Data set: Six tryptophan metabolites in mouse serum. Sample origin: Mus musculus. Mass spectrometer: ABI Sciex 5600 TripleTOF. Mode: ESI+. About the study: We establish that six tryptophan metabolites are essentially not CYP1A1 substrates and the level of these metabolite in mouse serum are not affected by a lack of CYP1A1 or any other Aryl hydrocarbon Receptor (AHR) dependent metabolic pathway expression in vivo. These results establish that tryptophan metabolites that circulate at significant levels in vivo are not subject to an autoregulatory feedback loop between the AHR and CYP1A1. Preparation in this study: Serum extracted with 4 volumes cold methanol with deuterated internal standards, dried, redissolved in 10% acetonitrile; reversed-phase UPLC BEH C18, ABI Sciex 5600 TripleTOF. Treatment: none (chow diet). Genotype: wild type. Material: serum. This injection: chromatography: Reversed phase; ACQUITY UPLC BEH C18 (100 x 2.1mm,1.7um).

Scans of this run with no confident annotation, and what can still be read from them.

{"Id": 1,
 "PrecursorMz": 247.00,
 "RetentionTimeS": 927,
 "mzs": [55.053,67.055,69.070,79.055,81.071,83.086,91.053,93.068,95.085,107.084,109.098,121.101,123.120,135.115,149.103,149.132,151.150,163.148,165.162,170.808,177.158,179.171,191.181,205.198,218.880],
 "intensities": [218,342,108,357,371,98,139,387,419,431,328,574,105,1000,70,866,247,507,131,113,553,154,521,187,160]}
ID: Reads as inorganic or metal-containing ion. This scan alone may not settle the call.

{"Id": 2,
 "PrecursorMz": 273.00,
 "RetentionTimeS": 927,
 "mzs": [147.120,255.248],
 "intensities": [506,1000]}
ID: Reads as inorganic or metal-containing ion. This scan alone may not settle the call.

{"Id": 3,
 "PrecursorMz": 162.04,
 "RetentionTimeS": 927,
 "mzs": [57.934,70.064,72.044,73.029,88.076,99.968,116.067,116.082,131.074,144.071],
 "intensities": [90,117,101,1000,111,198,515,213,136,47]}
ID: Small ions: 73.029 C3H5O2+, 72.044 C3H6NO+. Formula: undetermined. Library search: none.

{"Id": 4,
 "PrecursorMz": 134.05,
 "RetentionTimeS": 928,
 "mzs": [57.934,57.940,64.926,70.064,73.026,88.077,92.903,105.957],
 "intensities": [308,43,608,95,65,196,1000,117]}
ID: Reads as inorganic or metal-containing ion.

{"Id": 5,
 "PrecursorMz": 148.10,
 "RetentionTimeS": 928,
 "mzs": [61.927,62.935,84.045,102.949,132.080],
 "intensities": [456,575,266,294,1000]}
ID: Reads as inorganic or metal-containing ion. This scan alone may not settle the call.

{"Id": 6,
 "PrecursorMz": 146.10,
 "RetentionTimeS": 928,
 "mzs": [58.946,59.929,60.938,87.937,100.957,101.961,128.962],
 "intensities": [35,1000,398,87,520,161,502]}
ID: Reads as inorganic or metal-containing ion.

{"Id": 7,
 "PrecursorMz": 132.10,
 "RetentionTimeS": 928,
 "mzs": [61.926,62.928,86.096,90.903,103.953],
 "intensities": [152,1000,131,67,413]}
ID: Small ions: 86.096 C5H12N+. Formula: undetermined. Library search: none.

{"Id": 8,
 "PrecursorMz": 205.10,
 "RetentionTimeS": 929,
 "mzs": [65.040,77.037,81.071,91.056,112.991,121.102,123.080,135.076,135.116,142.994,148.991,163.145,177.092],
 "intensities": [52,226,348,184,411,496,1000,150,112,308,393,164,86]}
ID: Formula: undetermined. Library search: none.
